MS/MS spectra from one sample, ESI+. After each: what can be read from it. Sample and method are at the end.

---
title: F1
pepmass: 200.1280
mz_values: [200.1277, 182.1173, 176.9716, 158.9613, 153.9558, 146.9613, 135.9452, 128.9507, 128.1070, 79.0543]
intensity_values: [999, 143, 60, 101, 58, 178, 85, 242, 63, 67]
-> The ion is C10H18NO3+. This scan alone may not settle the call. Retention time: 130 s.

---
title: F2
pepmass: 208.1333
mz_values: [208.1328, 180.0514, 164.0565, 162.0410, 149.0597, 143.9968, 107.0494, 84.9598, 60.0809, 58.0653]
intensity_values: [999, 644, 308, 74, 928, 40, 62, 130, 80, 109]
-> Ion formula probably C12H18NO2+. Retention time: 134 s.

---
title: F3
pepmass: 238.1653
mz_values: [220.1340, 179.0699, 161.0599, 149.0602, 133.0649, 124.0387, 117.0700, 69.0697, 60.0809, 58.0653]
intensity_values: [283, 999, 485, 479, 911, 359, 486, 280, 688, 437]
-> Ion formula probably C10H24NO5+. This ion alone may not settle the call. Retention time: 124 s.

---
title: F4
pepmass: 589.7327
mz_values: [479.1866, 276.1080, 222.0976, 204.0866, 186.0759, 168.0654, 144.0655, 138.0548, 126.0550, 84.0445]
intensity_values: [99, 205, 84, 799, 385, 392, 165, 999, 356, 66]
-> By mass alone: 144.0655 C6H10NO3+, 84.0445 C4H6NO+. Retention time: 148 s.

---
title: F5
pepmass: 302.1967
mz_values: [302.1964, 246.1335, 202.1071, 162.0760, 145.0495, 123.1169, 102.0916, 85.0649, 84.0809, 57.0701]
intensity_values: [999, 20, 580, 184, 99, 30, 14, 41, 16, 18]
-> [M+H]+ of C15H27NO5, probably CC1(C)CC(O)CC(C)(C)N1CCOC(=O)CCC(=O)O. (p = 0.73). Retention time: 145 s.
Structure candidates for C15H27NO5 [M+H]+, most likely first: CC1(C)CC(O)CC(C)(C)N1CCOC(=O)CCC(=O)O: 0.73 | something else: 0.27
Peak formulas, by exact mass: 85.0649 = C5H9O+ | 123.1169 = C9H15+ | 145.0495 = C6H9O4+ (*CCOC(=O)CCC(=O)O) | 162.0760 = C6H12NO4+ | 202.1071 = C9H16NO4+ | 302.1964 = precursor

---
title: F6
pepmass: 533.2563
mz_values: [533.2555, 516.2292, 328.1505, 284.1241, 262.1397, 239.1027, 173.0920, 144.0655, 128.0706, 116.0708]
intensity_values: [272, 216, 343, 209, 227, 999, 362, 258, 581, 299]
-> Likely formula C21H36N6O10 ([M+H]+, ion C21H37N6O10+). (p = 0.75). Retention time: 129 s.
Peak formulas, by exact mass: 116.0708 = C5H10NO2+ | 128.0706 = C6H10NO2+ | 144.0655 = C6H10NO3+ | 173.0920 = C7H13N2O3+ | 239.1027 = C11H15N2O4+ | 262.1397 = C10H20N3O5+ | 284.1241 = C12H18N3O5+ | 328.1505 = C14H22N3O6+ | 516.2292 = C21H34N5O10+ | 533.2555 = precursor

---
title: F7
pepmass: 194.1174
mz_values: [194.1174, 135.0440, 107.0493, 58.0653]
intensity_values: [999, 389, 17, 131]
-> [M]+ of C11H16NO2; a weak lead is (4-carboxyphenyl)methyl-trimethylazanium, C[N+](C)(C)Cc1ccc(C(=O)O)cc1 or something close to it. (p = 0.52). Retention time: 133 s.
Structure candidates for C11H16NO2 [M]+, most likely first: (4-carboxyphenyl)methyl-trimethylazanium, C[N+](C)(C)Cc1ccc(C(=O)O)cc1: 0.35 | (3-carboxyphenyl)methyl-trimethylazanium, C[N+](C)(C)Cc1cccc(C(=O)O)c1: 0.06 | something else: 0.59
Peak formulas, by exact mass: 58.0653 = C3H8N+ | 107.0493 = C7H7O+ | 135.0440 = C8H7O2+ | 194.1174 = precursor

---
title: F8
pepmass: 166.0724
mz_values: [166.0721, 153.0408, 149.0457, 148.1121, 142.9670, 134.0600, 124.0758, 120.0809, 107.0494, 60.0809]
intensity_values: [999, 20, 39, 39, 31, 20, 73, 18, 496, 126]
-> Ion formula probably C6H8N5O+. This scan alone may not settle the call. Retention time: 139 s.

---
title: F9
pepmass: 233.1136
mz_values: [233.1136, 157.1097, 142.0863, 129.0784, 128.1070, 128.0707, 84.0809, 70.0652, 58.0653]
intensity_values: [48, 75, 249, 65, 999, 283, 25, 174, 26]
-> Ion formula probably C9H17N2O5+. (p = 0.61). Retention time: 125 s.
Structure candidates for C9H16N2O5 [M+H]+, most likely first: 4-nitrooxybutyl (2S)-pyrrolidine-2-carboxylate, O=C(OCCCCO[N+](=O)[O-])C1CCCN1: 0.10 | something else: 0.90
Peak formulas, by exact mass: 70.0652 = C4H8N+ | 128.0707 = C6H10NO2+ | 128.1070 = C7H14NO+ | 142.0863 = C7H12NO2+ | 233.1136 = precursor

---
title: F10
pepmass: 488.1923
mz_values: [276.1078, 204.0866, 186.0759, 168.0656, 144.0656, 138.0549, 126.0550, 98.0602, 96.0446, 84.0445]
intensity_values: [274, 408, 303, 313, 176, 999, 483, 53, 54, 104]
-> Tentative formulas, best first: C25H30NO9+, score 0.75. Assuming C25H30NO9+: fragments: 276.1078 C11H18NO7+, 204.0866 C8H14NO5+, 186.0759 C8H12NO4+, 168.0656 C8H10NO3+. Retention time: 141 s.

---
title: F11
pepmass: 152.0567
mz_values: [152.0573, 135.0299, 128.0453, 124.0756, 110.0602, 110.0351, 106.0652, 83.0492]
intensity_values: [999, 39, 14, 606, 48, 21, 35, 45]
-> The ion is C5H6N5O+. Retention time: 130 s.

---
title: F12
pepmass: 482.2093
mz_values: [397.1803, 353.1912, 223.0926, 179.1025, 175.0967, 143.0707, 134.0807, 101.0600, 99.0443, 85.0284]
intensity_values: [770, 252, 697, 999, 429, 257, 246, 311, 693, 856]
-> By mass alone: 143.0707 C7H11O3+, 134.0807 C5H12NO3+, 101.0600 C5H9O2+, 99.0443 C5H7O2+, 85.0284 C4H5O2+. Retention time: 136 s.

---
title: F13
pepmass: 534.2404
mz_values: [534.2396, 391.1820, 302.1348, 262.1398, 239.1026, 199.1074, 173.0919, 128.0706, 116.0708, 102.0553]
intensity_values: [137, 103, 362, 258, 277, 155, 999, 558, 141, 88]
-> By mass alone: 173.0919 C7H13N2O3+, 116.0708 C5H10NO2+, 102.0553 C4H8NO2+. Retention time: 133 s.

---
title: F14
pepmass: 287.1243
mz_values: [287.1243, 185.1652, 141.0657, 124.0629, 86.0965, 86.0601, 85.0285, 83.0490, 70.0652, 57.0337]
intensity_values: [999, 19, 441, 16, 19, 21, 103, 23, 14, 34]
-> Likely formula C12H18N2O6 ([M+H]+, ion C12H19N2O6+). (p = 0.73). Retention time: 141 s.
Peak formulas, by exact mass: 57.0337 = C3H5O+ | 83.0490 = C5H7O+ | 85.0285 = C4H5O2+ | 86.0601 = C4H8NO+ | 86.0965 = C5H12N+ | 141.0657 = C6H9N2O2+ | 287.1243 = precursor

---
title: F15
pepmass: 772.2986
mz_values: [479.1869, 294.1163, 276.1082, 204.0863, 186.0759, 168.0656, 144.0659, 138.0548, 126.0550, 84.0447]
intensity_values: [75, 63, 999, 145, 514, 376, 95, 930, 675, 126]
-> Likely formula C30H49N3O20 ([M+H]+, ion C30H50N3O20+). Likely class: Organooxygen compounds. (p = 0.85). Retention time: 144 s.
Structure candidates for C30H49N3O20 [M+H]+, most likely first: CC(=O)NC1C(OC2C(CO)OC(O)C(NC(C)=O)C2OC(C)C(=O)O)OC(CO)C(OC2OC(CO)C(O)C(OC(C)C(=O)O)C2NC(C)=O)C1O: 0.47 | CC(=O)NC1C(OC2C(CO)OC(OC3C(CO)OC(O)C(NC(C)=O)C3OC(C)C(=O)O)C(NC(C)=O)C2OC(C)C(=O)O)OC(CO)C(O)C1O (in silico): 0.04 | something else: 0.49
Peak formulas, by exact mass: 84.0447 = C4H6NO+ | 126.0550 = C6H8NO2+ | 138.0548 = C7H8NO2+ | 144.0659 = C6H10NO3+ | 168.0656 = C8H10NO3+ | 186.0759 = C8H12NO4+ | 204.0863 = C8H14NO5+ | 276.1082 = C11H18NO7+ | 479.1869 = C19H31N2O12+

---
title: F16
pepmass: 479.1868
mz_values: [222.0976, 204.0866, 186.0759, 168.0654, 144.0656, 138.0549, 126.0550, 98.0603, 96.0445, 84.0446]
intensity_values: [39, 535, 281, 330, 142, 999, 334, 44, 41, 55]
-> [M+H-H2O]+ of C19H32N2O13; probably (NAG)(NAM)-None, CC(=O)NC1C(OC2C(CO)OC(O)C(NC(C)=O)C2OC(C)C(=O)O)OC(CO)C(O)C1O or a near isomer. Likely class: Organooxygen compounds. (p = 0.82). Retention time: 130 s.
Structure candidates, most likely first: (NAG)(NAM)-None, CC(=O)NC1C(OC2C(CO)OC(O)C(NC(C)=O)C2OC(C)C(=O)O)OC(CO)C(O)C1O as [M+H-H2O]+: 0.48 | (NAG)(anNAM)-None, CC(=O)NC1C(OC2C3COC(O3)C(NC(C)=O)C2OC(C)C(=O)O)OC(CO)C(O)C1O as [M+H]+: 0.07 | beta-MurNAc-(1->4)-GlcpNAc, CC(=O)NC1C(O)OC(CO)C(OC2OC(CO)C(O)C(OC(C)C(=O)O)C2NC(C)=O)C1O as [M+H-H2O]+: 0.07 | CC(=O)NC1C(OC(=O)C(C)OC2C(O)C(CO)OC(O)C2NC(C)=O)OC(CO)C(O)C1O as [M+H-H2O]+: 0.03 | something else: 0.35
Peak formulas, by exact mass: 84.0446 = C4H6NO+ | 96.0445 = C5H6NO+ | 98.0603 = C5H8NO+ | 126.0550 = C6H8NO2+ | 138.0549 = C7H8NO2+ | 144.0656 = C6H10NO3+ | 168.0654 = C8H10NO3+ | 186.0759 = C8H12NO4+ | 204.0866 = C8H14NO5+

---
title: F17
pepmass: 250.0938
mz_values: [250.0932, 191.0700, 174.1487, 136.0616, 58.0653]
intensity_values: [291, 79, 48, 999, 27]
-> Likely formula C10H11N5O3 ([M+H]+, ion C10H12N5O3+). (p = 0.77). Retention time: 143 s.
Peak formulas, by exact mass: 136.0616 = C5H6N5+ | 250.0932 = precursor

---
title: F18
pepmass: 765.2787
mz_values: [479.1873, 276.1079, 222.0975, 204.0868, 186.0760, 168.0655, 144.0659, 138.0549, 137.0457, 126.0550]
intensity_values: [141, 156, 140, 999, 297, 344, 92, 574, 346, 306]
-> By mass alone: 144.0659 C6H10NO3+, 126.0550 C6H8NO2+. Retention time: 132 s.

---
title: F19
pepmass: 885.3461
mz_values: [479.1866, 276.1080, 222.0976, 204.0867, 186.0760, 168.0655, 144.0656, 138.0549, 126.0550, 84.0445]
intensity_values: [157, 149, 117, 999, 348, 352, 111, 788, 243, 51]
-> By mass alone: 144.0656 C6H10NO3+, 84.0445 C4H6NO+. Retention time: 143 s.

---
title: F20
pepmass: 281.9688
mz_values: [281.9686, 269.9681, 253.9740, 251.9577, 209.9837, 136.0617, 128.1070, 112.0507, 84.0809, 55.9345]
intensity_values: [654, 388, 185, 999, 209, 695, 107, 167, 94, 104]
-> Losses from the precursor: CO to 253.9740, CH2O to 251.9577. Retention time: 128 s.

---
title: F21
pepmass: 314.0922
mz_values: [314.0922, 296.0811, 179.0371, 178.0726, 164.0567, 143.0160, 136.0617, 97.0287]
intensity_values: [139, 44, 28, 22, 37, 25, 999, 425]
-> Likely formula C11H15N5O4S ([M+H]+, ion C11H16N5O4S+). Likely class: 5'-deoxyribonucleosides. (p = 0.99). Retention time: 127 s.
Structure candidates for C11H15N5O4S [M+H]+, most likely first: 5'-Deoxy-5'-(methylsulfinyl)adenosine, C[S+]([O-])CC1OC(n2cnc3c(N)ncnc32)C(O)C1O: 0.30 | something else: 0.70
Peak formulas, by exact mass: 97.0287 = C5H5O2+ | 136.0617 = C5H6N5+ | 296.0811 = C11H14N5O3S+ | 314.0922 = precursor

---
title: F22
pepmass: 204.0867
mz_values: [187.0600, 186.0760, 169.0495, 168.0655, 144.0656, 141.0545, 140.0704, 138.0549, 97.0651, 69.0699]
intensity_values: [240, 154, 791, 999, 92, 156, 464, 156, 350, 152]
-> Likely formula C8H13NO5 ([M+H]+, ion C8H14NO5+). (p = 0.88). Retention time: 138 s.
Peak formulas, by exact mass: 69.0699 = C5H9+ | 97.0651 = C6H9O+ | 138.0549 = C7H8NO2+ | 140.0704 = C7H10NO2+ | 141.0545 = C7H9O3+ | 144.0656 = C6H10NO3+ | 168.0655 = C8H10NO3+ | 169.0495 = C8H9O4+ | 186.0760 = C8H12NO4+ | 187.0600 = C8H11O5+

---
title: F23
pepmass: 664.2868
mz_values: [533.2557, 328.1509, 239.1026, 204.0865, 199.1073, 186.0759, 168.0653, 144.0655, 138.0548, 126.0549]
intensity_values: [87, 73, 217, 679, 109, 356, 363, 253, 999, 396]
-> By mass alone: 144.0655 C6H10NO3+. Retention time: 142 s.

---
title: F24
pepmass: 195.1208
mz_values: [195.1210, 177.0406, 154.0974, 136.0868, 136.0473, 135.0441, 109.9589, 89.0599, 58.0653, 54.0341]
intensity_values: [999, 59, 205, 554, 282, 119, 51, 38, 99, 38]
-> The ion is C11H16NO2+. The selected precursor is its M+1 isotope peak. Retention time: 128 s.

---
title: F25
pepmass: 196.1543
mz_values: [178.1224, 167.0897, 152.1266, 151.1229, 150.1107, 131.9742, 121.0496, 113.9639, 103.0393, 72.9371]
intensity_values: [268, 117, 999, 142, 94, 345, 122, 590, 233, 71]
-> Reads as inorganic or metal-containing ion. This scan alone may not settle the call. (p = 0.78). Retention time: 136 s.

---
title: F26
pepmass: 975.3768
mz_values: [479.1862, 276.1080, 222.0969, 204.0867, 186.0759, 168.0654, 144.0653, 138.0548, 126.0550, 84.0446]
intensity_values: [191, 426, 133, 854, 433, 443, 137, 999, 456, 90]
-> [M+H]+ of C38H62N4O25; a weak lead is CC(=O)NC1C(O)OC(CO)C(OC2OC(CO)C(OC3OC(CO)C(OC4OC(CO)C(O)C(OC(C)C(=O)O)C4NC(C)=O)C(O)C3NC(C)=O)C(OC(C)C(=O)O)C2NC(C)=O)C1O or something close to it. Likely class: Organooxygen compounds. (p = 0.51). Retention time: 137 s.
Structure candidates for C38H62N4O25 [M+H]+, most likely first: CC(=O)NC1C(O)OC(CO)C(OC2OC(CO)C(OC3OC(CO)C(OC4OC(CO)C(O)C(OC(C)C(=O)O)C4NC(C)=O)C(O)C3NC(C)=O)C(OC(C)C(=O)O)C2NC(C)=O)C1O: 0.25 | opyranose, CC(=O)NC1C(OC2C(CO)OC(OC3C(CO)OC(OC4C(CO)OC(O)C(NC(C)=O)C4OC(C)C(=O)O)C(NC(C)=O)C3O)C(NC(C)=O)C2OC(C)C(=O)O)OC(CO)C(O)C1O: 0.20 | CC(=O)NC1C(O)OC(CO)C(OC2OC(CO)C(OC3OC(CO)C(OC4OC(CO)C(O)C(OC(=O)C(C)O)C4NC(C)=O)C(O)C3NC(C)=O)C(OC(=O)C(C)O)C2NC(C)=O)C1O: 0.09 | something else: 0.46
Peak formulas, by exact mass: 84.0446 = C4H6NO+ | 126.0550 = C6H8NO2+ | 138.0548 = C7H8NO2+ | 144.0653 = C6H10NO3+ | 168.0654 = C8H10NO3+ | 186.0759 = C8H12NO4+ | 204.0867 = C8H14NO5+ | 222.0969 = C8H16NO6+ | 276.1080 = C11H18NO7+

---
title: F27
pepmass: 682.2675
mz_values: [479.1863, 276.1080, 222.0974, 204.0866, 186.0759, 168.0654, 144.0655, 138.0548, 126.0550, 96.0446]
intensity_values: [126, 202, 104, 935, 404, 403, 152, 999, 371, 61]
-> [M+H-H2O]+ of C27H45N3O18; best candidate, uncertain: CC(=O)NC1C(O)OC(CO)C(OC2OC(CO)C(OC3OC(CO)C(O)C(O)C3NC(C)=O)C(OC(C)C(=O)O)C2NC(C)=O)C1O. Likely class: Organooxygen compounds. (p = 0.50). Retention time: 139 s.
Structure candidates for C27H45N3O18 [M+H-H2O]+, most likely first: CC(=O)NC1C(O)OC(CO)C(OC2OC(CO)C(OC3OC(CO)C(O)C(O)C3NC(C)=O)C(OC(C)C(=O)O)C2NC(C)=O)C1O: 0.50 | something else: 0.50
Peak formulas, by exact mass: 96.0446 = C5H6NO+ | 126.0550 = C6H8NO2+ | 138.0548 = C7H8NO2+ | 144.0655 = C6H10NO3+ | 168.0654 = C8H10NO3+ | 186.0759 = C8H12NO4+ | 204.0866 = C8H14NO5+ | 222.0974 = C8H16NO6+ | 276.1080 = C11H18NO7+ | 479.1863 = C19H31N2O12+

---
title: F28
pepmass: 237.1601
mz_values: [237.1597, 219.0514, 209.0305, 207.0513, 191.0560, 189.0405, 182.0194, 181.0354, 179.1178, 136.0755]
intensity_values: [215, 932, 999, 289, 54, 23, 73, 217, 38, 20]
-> Ion formula probably C13H21N2O2+. This ion alone may not settle the call. Some main peaks are unassigned, so the spectrum may be mixed. Retention time: 146 s.

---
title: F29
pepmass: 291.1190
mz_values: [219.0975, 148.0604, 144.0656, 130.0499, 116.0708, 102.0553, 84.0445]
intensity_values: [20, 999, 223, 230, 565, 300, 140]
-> [M+H]+ of C11H18N2O7; a weak lead is CC(O)C(=O)NC(C)C(=O)NC(CCC(=O)O)C(=O)O or something close to it. Likely class: Carboxylic acids and derivatives. (p = 0.69). Retention time: 139 s.
Structure candidates for C11H18N2O7 [M+H]+, most likely first: CC(O)C(=O)NC(C)C(=O)NC(CCC(=O)O)C(=O)O: 0.69 | something else: 0.31
Peak formulas, by exact mass: 84.0445 = C4H6NO+ | 102.0553 = C4H8NO2+ | 116.0708 = C5H10NO2+ | 130.0499 = C5H8NO3+ | 144.0656 = C6H10NO3+ | 148.0604 = C5H10NO4+

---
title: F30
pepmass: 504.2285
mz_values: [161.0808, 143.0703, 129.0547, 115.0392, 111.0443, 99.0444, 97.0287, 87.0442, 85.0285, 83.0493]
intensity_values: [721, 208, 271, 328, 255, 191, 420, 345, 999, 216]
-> Ion formula probably C19H38NO14+. (p = 0.59). Retention time: 126 s.
Peak formulas, by exact mass: 83.0493 = C5H7O+ | 85.0285 = C4H5O2+ | 87.0442 = C4H7O2+ | 97.0287 = C5H5O2+ | 99.0444 = C5H7O2+ | 111.0443 = C6H7O2+ | 115.0392 = C5H7O3+ | 129.0547 = C6H9O3+ | 143.0703 = C7H11O3+ | 161.0808 = C7H13O4+

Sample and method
Organism listed for the study: Cyanobacteria
Mass spectrometer: Q Exactive
Preparation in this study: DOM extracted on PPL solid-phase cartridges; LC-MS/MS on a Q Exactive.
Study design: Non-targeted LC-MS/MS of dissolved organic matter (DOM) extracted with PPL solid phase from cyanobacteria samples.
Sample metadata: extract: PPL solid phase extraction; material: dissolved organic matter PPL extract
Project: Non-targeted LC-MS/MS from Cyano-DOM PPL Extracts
